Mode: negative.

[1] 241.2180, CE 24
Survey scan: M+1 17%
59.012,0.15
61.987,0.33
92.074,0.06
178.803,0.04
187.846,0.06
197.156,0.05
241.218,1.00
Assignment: Tentative composition C15H29O2-. May be an in-source fragment. It comes off at 11.4 min.

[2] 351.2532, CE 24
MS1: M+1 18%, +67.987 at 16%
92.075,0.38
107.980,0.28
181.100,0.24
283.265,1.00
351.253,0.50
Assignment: Tentative composition C21H35O4-. It comes off at 11.4 min.

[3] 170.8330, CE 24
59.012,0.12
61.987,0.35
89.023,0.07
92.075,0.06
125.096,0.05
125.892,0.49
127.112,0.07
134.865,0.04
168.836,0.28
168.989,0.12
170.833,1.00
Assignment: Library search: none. Formula: undetermined. The spectrum may be mixed. It comes off at 11.4 min.

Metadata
Organism or sample type: Homo sapiens
Mass spectrometer: Thermo Q Exactive Orbitrap
Genotype: IFITM3 overexpression
Material: cultured cells
Strain: K562
Sample: group: K562 Oe-IFITM3; chromatography: Reversed phase; ACQUITY UPLC HSS T3 (150 x 2.1mm,1.8um)
Project: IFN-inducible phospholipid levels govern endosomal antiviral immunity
